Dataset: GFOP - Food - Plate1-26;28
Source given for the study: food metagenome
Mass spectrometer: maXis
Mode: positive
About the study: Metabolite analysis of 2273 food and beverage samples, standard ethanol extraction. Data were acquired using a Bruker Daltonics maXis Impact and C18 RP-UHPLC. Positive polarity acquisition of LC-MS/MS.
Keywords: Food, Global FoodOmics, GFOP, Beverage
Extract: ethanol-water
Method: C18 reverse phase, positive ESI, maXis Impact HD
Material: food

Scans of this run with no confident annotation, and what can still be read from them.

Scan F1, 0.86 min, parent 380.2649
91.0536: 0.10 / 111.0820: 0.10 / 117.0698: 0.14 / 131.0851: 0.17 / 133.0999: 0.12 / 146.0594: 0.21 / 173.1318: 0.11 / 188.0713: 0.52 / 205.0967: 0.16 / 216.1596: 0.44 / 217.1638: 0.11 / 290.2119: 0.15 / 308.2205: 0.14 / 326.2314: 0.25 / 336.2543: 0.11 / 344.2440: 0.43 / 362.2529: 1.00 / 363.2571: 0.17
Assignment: Precursor loses H2O to 362.2529, 2 H2O to 344.2440. By mass alone: 173.1318 C13H17+, 131.0851 C10H11+, 117.0698 C9H9+, 91.0536 C7H7+.

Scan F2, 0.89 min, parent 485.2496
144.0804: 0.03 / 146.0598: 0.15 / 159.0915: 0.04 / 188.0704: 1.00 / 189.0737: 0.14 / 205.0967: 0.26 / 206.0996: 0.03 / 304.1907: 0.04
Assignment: Formula candidates: C24H41N2O4S2+ 0.18.

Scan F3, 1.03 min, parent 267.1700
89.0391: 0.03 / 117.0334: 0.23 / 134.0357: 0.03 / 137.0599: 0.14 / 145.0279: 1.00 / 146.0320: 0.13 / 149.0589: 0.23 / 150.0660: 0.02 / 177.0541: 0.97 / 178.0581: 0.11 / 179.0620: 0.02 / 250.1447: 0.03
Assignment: Ion formula probably C14H23N2O3+. Confidence 0.68.
Possible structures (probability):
COc1cc(CCC(=O)NCCCCN)ccc1O as [M+H]+ 0.15
COc1cc(C=CC(=O)NCC(C)C)ccc1O as [M+NH4]+ 0.13
N-butyl-3-(4-hydroxy-3-methoxyphenyl)prop-2-enamide, CCCCNC(=O)C=Cc1ccc(O)c(OC)c1 as [M+NH4]+ 0.04
something else 0.68
Peak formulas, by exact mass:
117.0334 C8H5O+ (C6H18N2O2 lost)
137.0599 C8H9O2+ (C6H14N2O lost)
145.0279 C9H5O2+ (C5H18N2O lost)
149.0589 C9H9O2+ (C5H14N2O lost)

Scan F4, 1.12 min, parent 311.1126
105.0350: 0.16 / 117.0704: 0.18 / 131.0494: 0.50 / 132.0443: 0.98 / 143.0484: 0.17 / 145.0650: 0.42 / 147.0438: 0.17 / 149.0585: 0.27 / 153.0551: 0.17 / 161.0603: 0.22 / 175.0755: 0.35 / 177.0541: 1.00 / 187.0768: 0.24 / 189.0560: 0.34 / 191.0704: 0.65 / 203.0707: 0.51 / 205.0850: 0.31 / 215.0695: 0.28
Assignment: Ion C15H19O7+, likely [M+H]+ of C15H18O7; structure open. Confidence 0.90.
Peak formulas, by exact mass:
117.0704 C9H9+ (C6H10O7 lost)
131.0494 C9H7O+ (C6H12O6 lost)
143.0484 C10H7O+ (C5H12O6 lost)
145.0650 C10H9O+ (C5H10O6 lost)
147.0438 C9H7O2+ (C6H12O5 lost)
153.0551 C8H9O3+ (C7H10O4 lost)
161.0603 C10H9O2+ (C5H10O5 lost)
175.0755 C11H11O2+ (C4H8O5 lost)
177.0541 C10H9O3+ (C5H10O4 lost)
191.0704 C11H11O3+ (C4H8O4 lost)
203.0707 C12H11O3+ (C3H8O4 lost)
205.0850 C12H13O3+ (C3H6O4 lost)
215.0695 C13H11O3+ (C2H8O4 lost)

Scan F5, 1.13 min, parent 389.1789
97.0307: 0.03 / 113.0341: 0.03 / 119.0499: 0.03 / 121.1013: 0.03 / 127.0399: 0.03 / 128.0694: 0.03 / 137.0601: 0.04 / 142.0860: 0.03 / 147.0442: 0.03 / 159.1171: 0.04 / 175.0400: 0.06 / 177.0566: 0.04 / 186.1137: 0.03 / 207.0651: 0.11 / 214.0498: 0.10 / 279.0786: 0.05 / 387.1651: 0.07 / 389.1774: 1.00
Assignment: By mass alone: 159.1171 C12H15+, 142.0860 C7H12NO2+, 137.0601 C8H9O2+, 121.1013 C9H13+, 113.0341 C4H5N2O2+.

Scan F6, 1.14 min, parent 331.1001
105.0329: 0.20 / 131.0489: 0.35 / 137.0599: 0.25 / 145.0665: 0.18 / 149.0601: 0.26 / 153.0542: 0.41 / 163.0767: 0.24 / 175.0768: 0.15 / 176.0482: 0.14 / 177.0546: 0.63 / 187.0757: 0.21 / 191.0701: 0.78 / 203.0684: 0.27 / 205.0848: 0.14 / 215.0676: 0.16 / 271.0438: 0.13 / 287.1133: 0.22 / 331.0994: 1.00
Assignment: By mass alone: 153.0542 C8H9O3+, 137.0599 C8H9O2+.

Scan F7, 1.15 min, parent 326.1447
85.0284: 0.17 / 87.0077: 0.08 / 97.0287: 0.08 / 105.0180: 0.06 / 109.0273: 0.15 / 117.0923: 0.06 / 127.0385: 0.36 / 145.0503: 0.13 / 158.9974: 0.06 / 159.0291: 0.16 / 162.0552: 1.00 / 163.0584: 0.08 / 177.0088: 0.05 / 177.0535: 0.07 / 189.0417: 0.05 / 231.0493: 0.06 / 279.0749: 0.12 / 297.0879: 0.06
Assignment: Ion formula probably C12H24NO9+. The call may need more than this one scan. Confidence 0.64.
Peak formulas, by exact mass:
85.0284 C4H5O2+
87.0077 C3H3O3+
97.0287 C5H5O2+
105.0180 C3H5O4+
109.0273 C6H5O2+
127.0385 C6H7O3+ (C6H17NO6 lost)
145.0503 C6H9O4+ (C6H15NO5 lost)
159.0291 C6H7O5+ (C6H17NO4 lost)
162.0552 C9H8NO2+ (C3H16O7 lost)
177.0535 C10H9O3+ (C2H15NO6 lost)
231.0493 C9H11O7+ (C3H13NO2 lost)

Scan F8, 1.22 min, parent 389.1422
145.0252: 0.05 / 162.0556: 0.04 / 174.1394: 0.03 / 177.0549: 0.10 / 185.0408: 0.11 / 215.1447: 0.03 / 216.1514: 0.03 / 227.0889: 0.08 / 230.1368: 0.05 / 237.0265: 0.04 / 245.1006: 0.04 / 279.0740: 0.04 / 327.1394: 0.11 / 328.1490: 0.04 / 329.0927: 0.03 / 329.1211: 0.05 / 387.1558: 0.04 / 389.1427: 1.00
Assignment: Precursor loses C2H4O2 to 329.1211, C6H10O5 to 227.0889.

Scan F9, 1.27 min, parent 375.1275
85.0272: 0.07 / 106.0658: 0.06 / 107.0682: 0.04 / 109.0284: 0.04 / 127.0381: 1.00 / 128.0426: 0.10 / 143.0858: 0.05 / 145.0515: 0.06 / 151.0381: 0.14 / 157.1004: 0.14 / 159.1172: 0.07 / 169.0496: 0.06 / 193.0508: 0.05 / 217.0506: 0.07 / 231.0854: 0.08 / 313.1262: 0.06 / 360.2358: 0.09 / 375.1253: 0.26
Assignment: By mass alone: 159.1172 C12H15+, 157.1004 C12H13+, 143.0858 C11H11+.

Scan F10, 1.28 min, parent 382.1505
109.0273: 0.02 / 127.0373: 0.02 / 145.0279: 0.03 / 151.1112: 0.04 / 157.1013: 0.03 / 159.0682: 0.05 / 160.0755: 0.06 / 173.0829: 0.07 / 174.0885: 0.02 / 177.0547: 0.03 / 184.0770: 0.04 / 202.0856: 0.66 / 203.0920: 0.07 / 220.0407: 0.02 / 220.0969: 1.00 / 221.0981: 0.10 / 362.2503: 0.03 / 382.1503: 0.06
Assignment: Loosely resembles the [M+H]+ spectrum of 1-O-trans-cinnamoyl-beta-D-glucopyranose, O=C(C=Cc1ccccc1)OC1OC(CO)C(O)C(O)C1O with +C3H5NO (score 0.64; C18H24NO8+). Precursor loses C6H10O5 to 220.0969.

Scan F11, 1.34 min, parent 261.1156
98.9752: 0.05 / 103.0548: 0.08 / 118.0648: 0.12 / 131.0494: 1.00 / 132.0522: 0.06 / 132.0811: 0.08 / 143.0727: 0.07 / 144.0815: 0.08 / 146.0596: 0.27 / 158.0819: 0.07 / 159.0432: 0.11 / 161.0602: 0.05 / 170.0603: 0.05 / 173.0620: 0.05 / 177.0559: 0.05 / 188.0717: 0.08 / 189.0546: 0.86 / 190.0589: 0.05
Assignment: By mass alone: 132.0811 C9H10N+, 118.0648 C8H8N+.

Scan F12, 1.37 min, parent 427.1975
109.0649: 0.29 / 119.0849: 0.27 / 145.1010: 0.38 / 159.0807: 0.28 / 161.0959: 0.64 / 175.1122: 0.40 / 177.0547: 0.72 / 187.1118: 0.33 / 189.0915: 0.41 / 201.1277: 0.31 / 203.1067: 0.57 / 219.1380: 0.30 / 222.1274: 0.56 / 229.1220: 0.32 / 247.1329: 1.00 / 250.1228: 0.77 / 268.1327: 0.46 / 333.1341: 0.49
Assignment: Formula candidates: C22H27N4O5+ 0.79. Top candidate: [M+H]+ of C22H26N4O5. If C22H27N4O5+: main product ions: 333.1341 C19H17N4O2+, 268.1327 C17H18NO2+, 250.1228 C17H16NO+, 247.1329 C15H19O3+, 229.1220 C15H17O2+, 222.1274 C16H16N+, 219.1380 C14H19O2+, 203.1067 C13H15O2+, 201.1277 C14H17O+, 189.0915 C12H13O2+, 187.1118 C13H15O+, 177.0547 C10H9O3+, 175.1122 C12H15O+, 161.0959 C11H13O+, 159.0807 C11H11O+, 145.1010 C11H13+, 119.0849 C9H11+, 109.0649 C7H9O+.

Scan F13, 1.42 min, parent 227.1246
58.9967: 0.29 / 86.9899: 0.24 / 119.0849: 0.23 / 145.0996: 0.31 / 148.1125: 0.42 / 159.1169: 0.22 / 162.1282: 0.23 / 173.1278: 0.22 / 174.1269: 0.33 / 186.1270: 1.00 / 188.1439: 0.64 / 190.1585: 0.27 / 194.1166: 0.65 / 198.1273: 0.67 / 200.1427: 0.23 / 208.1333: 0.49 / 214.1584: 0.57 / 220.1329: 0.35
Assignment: No confident match or formula.

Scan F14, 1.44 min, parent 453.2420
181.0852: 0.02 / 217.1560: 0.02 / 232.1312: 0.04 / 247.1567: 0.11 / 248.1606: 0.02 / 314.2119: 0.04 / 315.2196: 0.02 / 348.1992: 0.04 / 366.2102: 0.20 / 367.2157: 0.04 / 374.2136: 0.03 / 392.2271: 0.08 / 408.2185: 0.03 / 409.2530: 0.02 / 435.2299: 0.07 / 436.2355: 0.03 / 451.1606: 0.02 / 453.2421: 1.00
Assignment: Precursor loses H2O to 435.2299, CO2 to 409.2530.

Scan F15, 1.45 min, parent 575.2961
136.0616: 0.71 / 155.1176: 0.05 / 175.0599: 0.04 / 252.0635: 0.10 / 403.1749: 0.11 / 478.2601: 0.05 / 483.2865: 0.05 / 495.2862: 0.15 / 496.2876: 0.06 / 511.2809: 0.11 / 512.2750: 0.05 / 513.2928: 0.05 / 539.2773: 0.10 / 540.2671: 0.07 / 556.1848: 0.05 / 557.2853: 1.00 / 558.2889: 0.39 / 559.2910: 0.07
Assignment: Precursor loses H2O to 557.2853, CH2O2 + H2O to 511.2809. By mass alone: 136.0616 C5H6N5+.

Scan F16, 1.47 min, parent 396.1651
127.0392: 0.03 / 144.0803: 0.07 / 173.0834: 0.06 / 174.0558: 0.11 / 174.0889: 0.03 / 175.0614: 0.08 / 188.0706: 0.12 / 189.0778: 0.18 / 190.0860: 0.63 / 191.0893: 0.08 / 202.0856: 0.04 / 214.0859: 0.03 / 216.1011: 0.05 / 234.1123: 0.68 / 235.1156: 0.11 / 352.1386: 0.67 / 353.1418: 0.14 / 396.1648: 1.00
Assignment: Ion C19H26NO8+, likely [M+H]+ of C19H25NO8; structure open. Confidence 0.79.
Peak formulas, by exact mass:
144.0803 C10H10N+
188.0706 C11H10NO2+
189.0778 C11H11NO2+•
190.0860 C11H12NO2+
202.0856 C12H12NO2+ (C7H14O6 lost)
216.1011 C13H14NO2+ (C6H12O6 lost)
234.1123 C13H16NO3+ (C6H10O5 lost)
352.1386 C17H22NO7+ (C2H4O lost)
396.1648 precursor

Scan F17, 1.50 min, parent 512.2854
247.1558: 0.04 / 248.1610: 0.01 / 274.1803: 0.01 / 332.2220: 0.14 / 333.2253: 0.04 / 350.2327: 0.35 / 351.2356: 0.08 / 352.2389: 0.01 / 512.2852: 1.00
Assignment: Ion C26H42NO9+, likely [M+H]+ of C26H41NO9; structure open. Confidence 0.80.
Peak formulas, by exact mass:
247.1558 C15H21NO2+•
332.2220 C20H30NO3+ (C6H12O6 lost)
350.2327 C20H32NO4+ (C6H10O5 lost)
512.2852 precursor

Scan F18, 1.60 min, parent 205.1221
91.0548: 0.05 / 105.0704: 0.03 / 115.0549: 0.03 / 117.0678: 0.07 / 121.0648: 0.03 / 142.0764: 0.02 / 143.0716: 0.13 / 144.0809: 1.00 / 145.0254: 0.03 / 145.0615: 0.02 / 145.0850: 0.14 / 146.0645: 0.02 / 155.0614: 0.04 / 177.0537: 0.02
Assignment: Ion formula probably C13H17O2+. The call may need more than this one scan. Some main peaks are unassigned, so the spectrum may be mixed.

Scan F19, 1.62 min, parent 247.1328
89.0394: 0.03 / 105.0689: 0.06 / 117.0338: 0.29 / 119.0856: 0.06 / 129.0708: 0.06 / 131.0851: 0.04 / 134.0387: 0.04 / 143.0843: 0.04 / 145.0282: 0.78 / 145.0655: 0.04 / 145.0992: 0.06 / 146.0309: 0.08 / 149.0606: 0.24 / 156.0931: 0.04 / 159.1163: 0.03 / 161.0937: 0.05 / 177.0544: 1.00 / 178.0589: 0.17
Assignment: Ion formula probably C15H19O3+. This ion alone may not settle the call. Confidence 0.70.
Peak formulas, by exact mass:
105.0689 C8H9+ (C7H10O3 lost)
117.0338 C8H5O+ (C7H14O2 lost)
119.0856 C9H11+ (C6H8O3 lost)
145.0282 C9H5O2+ (C6H14O lost)
177.0544 C10H9O3+ (C5H10 lost)

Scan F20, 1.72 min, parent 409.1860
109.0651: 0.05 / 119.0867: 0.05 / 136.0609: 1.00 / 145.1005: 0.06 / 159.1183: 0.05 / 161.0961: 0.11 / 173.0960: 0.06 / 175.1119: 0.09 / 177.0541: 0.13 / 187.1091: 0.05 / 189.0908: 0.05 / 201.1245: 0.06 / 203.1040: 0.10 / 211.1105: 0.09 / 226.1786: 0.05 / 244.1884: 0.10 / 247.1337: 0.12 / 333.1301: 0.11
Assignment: Ion formula probably C21H29O8+. Some main peaks are unassigned, so the spectrum may be mixed.

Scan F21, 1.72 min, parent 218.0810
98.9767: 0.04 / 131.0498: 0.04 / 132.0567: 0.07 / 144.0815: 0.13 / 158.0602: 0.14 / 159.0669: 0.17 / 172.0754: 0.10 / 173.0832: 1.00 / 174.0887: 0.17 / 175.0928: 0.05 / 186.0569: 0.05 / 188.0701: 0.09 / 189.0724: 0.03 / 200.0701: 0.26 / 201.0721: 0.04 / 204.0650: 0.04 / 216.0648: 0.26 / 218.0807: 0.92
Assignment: Tentatively 2-(1-methyl-4-oxoquinolin-2-yl)acetic acid, Cn1c(CC(=O)O)cc(=O)c2ccccc21 (C12H11NO3, [M+H]+). Class: Quinolines and derivatives. Confidence 0.54.
Possible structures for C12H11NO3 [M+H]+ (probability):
2-(1-methyl-4-oxoquinolin-2-yl)acetic acid, Cn1c(CC(=O)O)cc(=O)c2ccccc21 0.54
2-(1-methyl-2-oxoquinolin-4-yl)acetic acid, Cn1c(=O)cc(CC(=O)O)c2ccccc21 0.06
something else 0.40
Peak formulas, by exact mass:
131.0498 C9H7O+ (C3H5NO2 lost)
144.0815 C10H10N+ (C2H2O3 lost)
158.0602 C10H8NO+ (C2H4O2 lost)
159.0669 C10H9NO+•
172.0754 C11H10NO+ (CH2O2 lost)
173.0832 C11H11NO+•
188.0701 C11H10NO2+ (CH2O lost)
200.0701 C12H10NO2+ (H2O lost)
204.0650 C11H10NO3+ (CH2 lost)
218.0807 precursor

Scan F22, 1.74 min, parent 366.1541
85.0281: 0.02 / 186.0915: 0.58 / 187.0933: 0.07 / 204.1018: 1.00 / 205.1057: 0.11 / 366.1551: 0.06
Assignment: Ion C18H24NO7+, likely [M+H]+ of C18H23NO7; structure open. Confidence 0.84.
Possible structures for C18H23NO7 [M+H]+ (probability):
O=C(CCCc1c[nH]c2ccccc12)OC1OC(CO)C(O)C(O)C1O 0.18
OCC1OC(OCCNc2cc(O)cc3ccccc23)C(O)C(O)C1O (in silico) 0.05
something else 0.77
Peak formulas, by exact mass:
186.0915 C12H12NO+ (C6H12O6 lost)
204.1018 C12H14NO2+ (C6H10O5 lost)
366.1551 precursor

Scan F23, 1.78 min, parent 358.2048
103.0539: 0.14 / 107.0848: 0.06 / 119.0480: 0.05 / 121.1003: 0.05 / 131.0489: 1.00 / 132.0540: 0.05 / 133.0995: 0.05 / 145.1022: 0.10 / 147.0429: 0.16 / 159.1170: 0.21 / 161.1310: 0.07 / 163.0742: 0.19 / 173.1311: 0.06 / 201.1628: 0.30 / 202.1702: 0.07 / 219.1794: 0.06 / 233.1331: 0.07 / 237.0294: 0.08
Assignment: By mass alone: 159.1170 C12H15+, 107.0848 C8H11+, 103.0539 C8H7+.

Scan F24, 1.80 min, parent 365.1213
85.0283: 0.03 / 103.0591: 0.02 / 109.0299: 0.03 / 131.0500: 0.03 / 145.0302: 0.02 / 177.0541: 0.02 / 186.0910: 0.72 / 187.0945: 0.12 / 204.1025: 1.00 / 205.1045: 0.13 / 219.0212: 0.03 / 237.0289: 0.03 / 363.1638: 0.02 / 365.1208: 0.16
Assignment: Composition C16H22NaO8+; not identified further. This scan alone may not settle the call. Some main peaks are unassigned, so the spectrum may be mixed.

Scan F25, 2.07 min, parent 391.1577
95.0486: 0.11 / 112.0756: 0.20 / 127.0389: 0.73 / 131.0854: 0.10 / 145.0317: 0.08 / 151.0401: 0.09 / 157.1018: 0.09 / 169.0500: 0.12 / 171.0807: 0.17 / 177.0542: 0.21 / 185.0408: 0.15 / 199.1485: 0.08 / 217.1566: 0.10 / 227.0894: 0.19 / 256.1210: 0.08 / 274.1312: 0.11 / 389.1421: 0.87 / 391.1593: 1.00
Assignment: By mass alone: 131.0854 C10H11+, 127.0389 C6H7O3+, 112.0756 C6H10NO+.
